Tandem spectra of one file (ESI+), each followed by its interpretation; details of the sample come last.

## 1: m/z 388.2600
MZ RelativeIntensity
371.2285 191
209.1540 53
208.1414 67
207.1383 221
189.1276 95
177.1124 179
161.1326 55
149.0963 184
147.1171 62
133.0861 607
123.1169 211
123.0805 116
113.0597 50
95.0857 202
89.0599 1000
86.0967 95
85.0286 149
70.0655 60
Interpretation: By mass alone: 161.1326 C12H17+, 147.1171 C11H15+, 123.1169 C9H15+, 95.0857 C7H11+, 89.0599 C4H9O2+, 86.0967 C5H12N+, 85.0286 C4H5O2+, 70.0655 C4H8N+. No confident formula. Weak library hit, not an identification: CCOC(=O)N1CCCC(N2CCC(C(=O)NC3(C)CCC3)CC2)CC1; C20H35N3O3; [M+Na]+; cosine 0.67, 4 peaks. RT = 113 s

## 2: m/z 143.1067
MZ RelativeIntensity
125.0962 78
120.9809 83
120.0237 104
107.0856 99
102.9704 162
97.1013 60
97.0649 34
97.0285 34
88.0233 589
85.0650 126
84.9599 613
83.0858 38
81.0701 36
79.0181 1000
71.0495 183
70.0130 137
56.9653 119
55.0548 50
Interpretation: Ion C8H15O2+, likely [M+H]+ of C8H14O2; structure open. Much of the strong signal is not assigned to this ion. RT = 119 s

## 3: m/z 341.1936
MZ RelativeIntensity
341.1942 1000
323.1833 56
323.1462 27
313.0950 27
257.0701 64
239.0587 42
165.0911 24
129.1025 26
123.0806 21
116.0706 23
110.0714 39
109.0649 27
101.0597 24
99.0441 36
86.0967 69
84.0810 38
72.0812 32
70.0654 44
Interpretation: Neutral losses: H2O to 323.1833. By mass alone: 116.0706 C5H10NO2+, 86.0967 C5H12N+, 84.0810 C5H10N+, 72.0812 C4H10N+, 70.0654 C4H8N+. No confident formula. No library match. RT = 121 s

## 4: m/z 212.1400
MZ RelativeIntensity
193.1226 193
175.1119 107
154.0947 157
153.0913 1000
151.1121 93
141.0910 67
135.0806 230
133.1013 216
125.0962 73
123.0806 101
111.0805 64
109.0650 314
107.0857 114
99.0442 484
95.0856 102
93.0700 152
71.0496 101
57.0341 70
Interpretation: Candidate ion formulas, none certain: C8H23NO3P+, score 0.61; C10H18N3O2+, score 0.12. Assuming C8H23NO3P+: fragments: 107.0857 C8H11+, 95.0856 C7H11+, 93.0700 C7H9+. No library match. RT = 129 s

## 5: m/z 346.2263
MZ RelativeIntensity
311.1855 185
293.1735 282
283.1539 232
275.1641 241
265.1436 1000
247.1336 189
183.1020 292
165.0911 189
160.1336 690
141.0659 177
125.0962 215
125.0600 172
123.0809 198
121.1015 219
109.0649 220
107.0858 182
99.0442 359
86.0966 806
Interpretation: By mass alone: 141.0659 C6H9N2O2+, 107.0858 C8H11+, 86.0966 C5H12N+. No confident formula. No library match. RT = 144 s

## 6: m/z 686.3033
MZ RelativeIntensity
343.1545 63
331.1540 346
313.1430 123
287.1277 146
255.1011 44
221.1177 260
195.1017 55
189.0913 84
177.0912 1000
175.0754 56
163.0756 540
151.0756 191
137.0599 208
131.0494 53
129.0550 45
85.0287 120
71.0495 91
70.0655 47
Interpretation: [M+NH4]+ of C32H44O15; a weak lead is COc1cc(C2Oc3c(OC)cc(CCCOC4OC(CO)C(O)C(O)C4O)cc3C2COC2OC(C)C(O)C(O)C2O)ccc1O or something close to it. Class: 2-arylbenzofuran flavonoids. Confidence 0.53. RT = 150 s.
Candidates for C32H44O15 [M+NH4]+, with the chance of each: COc1cc(C2Oc3c(OC)cc(CCCO)cc3C2COC2OC(COC3OC(C)C(O)C(O)C3O)C(O)C(O)C2O)ccc1O 0.18; COc1cc(C2Oc3c(OC)cc(CCCOC4OC(CO)C(O)C(O)C4O)cc3C2COC2OC(C)C(O)C(O)C2O)ccc1O 0.14; COc1cc(C2Oc3c(OC)cc(CCCO)cc3C2COC2OC(CO)C(O)C(O)C2O)ccc1OC1OC(C)C(O)C(O)C1O (in silico) 0.06; other 0.62
Assigned peaks: 343.1545: C20H23O5+; 331.1540: C19H23O5+; 313.1430: C19H21O4+; 287.1277: C17H19O4+; 255.1011: C16H15O3+; 221.1177: C13H17O3+; 195.1017: C11H15O3+; 189.0913: C12H13O2+; 177.0912: C11H13O2+; 175.0754: C11H11O2+; 163.0756: C10H11O2+; 151.0756: C9H11O2+; 137.0599: C8H9O2+; 131.0494: C9H7O+; 129.0550: C6H9O3+; 85.0287: C4H5O2+; 71.0495: C4H7O+

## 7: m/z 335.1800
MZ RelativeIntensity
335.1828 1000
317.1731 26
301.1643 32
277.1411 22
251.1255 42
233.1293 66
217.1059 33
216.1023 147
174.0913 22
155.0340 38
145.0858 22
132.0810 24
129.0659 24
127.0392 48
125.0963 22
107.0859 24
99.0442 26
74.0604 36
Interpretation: By mass alone: 132.0810 C9H10N+, 129.0659 C5H9N2O2+, 107.0859 C8H11+, 74.0604 C3H8NO+. No confident formula. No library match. RT = 164 s

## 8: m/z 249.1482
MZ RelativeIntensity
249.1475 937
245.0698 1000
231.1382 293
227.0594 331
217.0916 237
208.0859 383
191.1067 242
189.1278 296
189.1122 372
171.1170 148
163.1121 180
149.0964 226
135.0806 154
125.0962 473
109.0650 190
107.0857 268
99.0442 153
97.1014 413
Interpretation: The ion is C15H21O3+. Confidence 0.95. RT = 166 s.
Assigned peaks: 249.1475: precursor; 231.1382: C15H19O2+ (H2O lost); 191.1067: C12H15O2+ (C3H6O lost); 189.1278: C13H17O+ (C2H4O2 lost); 171.1170: C13H15+ (C2H6O3 lost); 163.1121: C11H15O+ (C4H6O2 lost); 149.0964: C10H13O+; 135.0806: C9H11O+; 109.0650: C7H9O+; 107.0857: C8H11+; 99.0442: C5H7O2+; 97.1014: C7H13+

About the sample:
Sample origin: Homo sapiens
Acquired on: Q Exactive
Study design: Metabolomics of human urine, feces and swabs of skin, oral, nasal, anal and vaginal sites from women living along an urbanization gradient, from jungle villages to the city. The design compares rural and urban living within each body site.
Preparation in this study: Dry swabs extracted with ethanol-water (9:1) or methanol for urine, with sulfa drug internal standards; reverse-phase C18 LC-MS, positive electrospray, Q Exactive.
This injection: material: vagina; clinical group: healthy; method: C18 positive ESI, Q Exactive; extract: ethanol-water (9:1)
Title: Amerindians UrbanizationGradient
